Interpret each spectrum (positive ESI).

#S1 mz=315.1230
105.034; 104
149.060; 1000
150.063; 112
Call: [M+H]+ of C18H18O5; best candidate, uncertain: Diethylene glycol dibenzoate, O=C(OCCOCCOC(=O)c1ccccc1)c1ccccc1. (p = 0.62). tR 5.3 min.
Peak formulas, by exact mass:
  149.060: C9H9O2+
  105.034: C7H5O+
Structure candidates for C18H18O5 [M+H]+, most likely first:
  0.62 Diethylene glycol dibenzoate, O=C(OCCOCCOC(=O)c1ccccc1)c1ccccc1
  0.38 not listed

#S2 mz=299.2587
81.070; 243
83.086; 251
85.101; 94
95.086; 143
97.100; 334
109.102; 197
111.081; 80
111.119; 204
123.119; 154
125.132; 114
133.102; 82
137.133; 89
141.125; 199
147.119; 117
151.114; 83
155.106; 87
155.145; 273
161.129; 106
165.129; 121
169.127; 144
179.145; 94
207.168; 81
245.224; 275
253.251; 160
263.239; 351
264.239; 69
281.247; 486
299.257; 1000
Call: Composition C18H35O3+; not identified further. A better scan would help confirm this. tR 5.3 min.

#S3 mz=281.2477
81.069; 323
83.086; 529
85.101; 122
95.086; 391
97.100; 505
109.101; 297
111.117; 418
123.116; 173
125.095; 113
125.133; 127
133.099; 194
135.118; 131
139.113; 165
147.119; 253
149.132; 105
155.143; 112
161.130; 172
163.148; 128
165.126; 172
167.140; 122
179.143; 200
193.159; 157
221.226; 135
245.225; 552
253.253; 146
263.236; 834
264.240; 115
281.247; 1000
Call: Likely formula C18H32O2 ([M+H]+, ion C18H33O2+). (p = 0.82). tR 5.3 min.
Peak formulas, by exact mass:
  281.247: C18H33O2+ (precursor)
  263.236: C18H31O+ (H2O lost)
  253.253: C17H33O+ (CO lost)
  221.226: C16H29+ (C2H4O2 lost)
  193.159: C13H21O+ (C5H12O lost)
  179.143: C12H19O+
  163.148: C12H19+
  155.143: C10H19O+
  149.132: C11H17+
  125.133: C9H17+
  123.116: C9H15+
  111.117: C8H15+
  109.101: C8H13+
  97.100: C7H13+
  95.086: C7H11+
  85.101: C6H13+
  83.086: C6H11+
  81.069: C6H9+

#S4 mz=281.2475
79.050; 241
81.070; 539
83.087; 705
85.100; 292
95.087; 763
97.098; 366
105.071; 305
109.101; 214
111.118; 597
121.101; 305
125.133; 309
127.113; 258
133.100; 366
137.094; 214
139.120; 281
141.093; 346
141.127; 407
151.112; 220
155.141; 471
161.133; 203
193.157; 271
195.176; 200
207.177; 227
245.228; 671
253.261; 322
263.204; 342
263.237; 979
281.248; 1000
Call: Composition C18H33O2+; not identified further. tR 5.3 min.

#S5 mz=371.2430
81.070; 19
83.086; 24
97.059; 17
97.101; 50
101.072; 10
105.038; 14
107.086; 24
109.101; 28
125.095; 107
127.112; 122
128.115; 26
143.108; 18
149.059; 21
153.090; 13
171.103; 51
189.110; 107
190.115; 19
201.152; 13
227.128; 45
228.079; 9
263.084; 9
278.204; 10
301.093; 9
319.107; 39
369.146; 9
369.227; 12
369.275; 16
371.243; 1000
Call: Ion formula probably C20H35O6+. A better scan would help confirm this. (p = 0.78). tR 5.4 min.
Peak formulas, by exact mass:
  371.243: C20H35O6+ (precursor)
  227.128: C12H19O4+
  143.108: C8H15O2+
  127.112: C8H15O+
  125.095: C8H13O+
  109.101: C8H13+
  107.086: C8H11+
  97.101: C7H13+
  83.086: C6H11+
  81.070: C6H9+

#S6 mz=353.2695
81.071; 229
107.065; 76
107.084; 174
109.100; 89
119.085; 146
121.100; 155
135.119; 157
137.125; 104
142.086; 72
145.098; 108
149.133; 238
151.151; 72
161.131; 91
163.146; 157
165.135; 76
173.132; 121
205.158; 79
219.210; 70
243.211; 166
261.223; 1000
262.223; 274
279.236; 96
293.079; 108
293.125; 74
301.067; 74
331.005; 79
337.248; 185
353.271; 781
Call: Low-mass fragments fit 149.133 C11H17+. No confident formula. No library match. tR 5.4 min.

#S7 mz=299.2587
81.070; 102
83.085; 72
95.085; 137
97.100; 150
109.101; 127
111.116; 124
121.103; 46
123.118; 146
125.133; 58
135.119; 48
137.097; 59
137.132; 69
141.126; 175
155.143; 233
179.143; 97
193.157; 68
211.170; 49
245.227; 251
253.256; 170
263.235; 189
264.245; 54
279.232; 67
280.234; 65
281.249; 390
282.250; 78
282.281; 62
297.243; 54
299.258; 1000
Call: Composition C18H35O3+; not identified further. tR 5.4 min.

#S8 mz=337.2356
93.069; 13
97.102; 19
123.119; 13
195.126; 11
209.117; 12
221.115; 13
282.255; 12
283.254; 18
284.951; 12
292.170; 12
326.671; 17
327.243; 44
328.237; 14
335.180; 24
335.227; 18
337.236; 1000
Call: Ion formula probably C18H34NaO4+. A better scan would help confirm this. tR 5.4 min.

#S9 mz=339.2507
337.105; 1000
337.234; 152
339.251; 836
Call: Ion formula probably C18H36NaO4+. A better scan would help confirm this. tR 5.4 min.

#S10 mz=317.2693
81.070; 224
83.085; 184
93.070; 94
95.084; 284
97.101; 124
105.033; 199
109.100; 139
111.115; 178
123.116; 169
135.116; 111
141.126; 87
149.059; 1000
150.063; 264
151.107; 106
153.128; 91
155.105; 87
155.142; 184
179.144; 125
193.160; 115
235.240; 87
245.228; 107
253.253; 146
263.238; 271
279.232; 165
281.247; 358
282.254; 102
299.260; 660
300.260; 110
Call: Likely formula C18H36O4 ([M+H]+, ion C18H37O4+). tR 5.5 min.

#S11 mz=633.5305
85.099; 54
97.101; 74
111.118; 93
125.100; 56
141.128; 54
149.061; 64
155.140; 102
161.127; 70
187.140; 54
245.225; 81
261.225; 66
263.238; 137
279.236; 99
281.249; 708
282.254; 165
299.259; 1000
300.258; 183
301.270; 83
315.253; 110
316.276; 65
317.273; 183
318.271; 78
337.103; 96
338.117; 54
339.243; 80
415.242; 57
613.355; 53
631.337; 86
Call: Composition C36H73O8+; not identified further. A better scan would help confirm this. tR 5.5 min.

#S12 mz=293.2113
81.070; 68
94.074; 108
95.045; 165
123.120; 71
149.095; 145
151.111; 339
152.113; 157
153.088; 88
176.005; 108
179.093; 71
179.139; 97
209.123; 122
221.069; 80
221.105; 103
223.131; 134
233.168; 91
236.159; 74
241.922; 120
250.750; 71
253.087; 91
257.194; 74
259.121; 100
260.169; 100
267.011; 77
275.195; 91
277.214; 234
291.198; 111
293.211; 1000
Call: Composition C18H29O3+; not identified further. tR 5.5 min.

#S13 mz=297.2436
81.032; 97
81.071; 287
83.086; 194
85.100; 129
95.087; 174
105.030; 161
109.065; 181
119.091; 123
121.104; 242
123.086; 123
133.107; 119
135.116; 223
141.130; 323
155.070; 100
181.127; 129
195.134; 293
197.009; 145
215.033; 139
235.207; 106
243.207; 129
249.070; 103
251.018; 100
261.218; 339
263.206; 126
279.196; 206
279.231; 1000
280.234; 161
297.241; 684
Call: Ion formula probably C18H33O3+. tR 5.5 min.

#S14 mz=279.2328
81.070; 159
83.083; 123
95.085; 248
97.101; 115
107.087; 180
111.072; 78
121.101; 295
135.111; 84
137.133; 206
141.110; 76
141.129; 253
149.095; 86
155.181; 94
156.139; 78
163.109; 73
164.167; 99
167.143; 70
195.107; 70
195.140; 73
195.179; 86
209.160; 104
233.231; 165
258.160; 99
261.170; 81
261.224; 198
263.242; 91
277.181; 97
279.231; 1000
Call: Composition C18H31O2+; not identified further. tR 5.5 min.

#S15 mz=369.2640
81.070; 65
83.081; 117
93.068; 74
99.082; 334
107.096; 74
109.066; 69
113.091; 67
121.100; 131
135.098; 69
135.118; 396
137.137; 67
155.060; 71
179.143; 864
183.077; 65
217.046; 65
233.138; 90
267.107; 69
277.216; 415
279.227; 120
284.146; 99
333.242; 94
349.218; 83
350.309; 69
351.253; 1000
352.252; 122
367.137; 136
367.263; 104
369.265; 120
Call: Likely formula C21H36O5 ([M+H]+, ion C21H37O5+). (p = 0.80). tR 5.5 min.
Peak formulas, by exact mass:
  369.265: C21H37O5+ (precursor)
  351.253: C21H35O4+ (H2O lost)
  333.242: C21H33O3+ (2 H2O lost)
  277.216: C18H29O2+ (C3H8O3 lost)
  233.138: C11H21O5+
  179.143: C12H19O+
  109.066: C7H9O+
  81.070: C6H9+

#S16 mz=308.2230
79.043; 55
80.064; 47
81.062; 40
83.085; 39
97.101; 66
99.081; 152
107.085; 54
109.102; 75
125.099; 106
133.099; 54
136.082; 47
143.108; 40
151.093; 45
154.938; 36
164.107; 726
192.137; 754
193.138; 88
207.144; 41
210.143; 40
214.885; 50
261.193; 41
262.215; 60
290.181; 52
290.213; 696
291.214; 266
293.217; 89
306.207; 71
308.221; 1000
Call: Composition C18H30NO3+; not identified further. A better scan would help confirm this. tR 5.6 min.

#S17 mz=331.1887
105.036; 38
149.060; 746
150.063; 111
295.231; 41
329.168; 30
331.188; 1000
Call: Ion formula probably C18H28NaO4+. A better scan would help confirm this. (p = 0.84). tR 5.6 min.
Peak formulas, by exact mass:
  331.188: C18H28NaO4+ (precursor)
  149.060: C9H9O2+

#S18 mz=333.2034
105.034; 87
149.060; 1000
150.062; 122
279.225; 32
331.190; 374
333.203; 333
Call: Ion formula probably C18H30NaO4+. This ion alone may not settle the call. (p = 0.66). tR 5.6 min.
Peak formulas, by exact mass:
  333.203: C18H30NaO4+ (precursor)
  149.060: C9H9O2+
  105.034: C7H5O+

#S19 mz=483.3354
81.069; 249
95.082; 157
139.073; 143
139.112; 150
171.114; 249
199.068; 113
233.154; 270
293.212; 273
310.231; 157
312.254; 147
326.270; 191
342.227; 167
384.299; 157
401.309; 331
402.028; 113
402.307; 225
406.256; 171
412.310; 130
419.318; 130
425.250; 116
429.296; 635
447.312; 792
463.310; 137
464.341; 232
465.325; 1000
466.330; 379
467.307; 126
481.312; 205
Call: Precursor loses H2O to 465.325, CH2O2 + H2O to 419.318. Low-mass fragments fit 139.112 C9H15O+. No confident formula. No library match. tR 5.6 min.

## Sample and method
Organism: Homo sapiens
Mass spectrometer: maXis
Material: feces
Title: Danone fermentation study
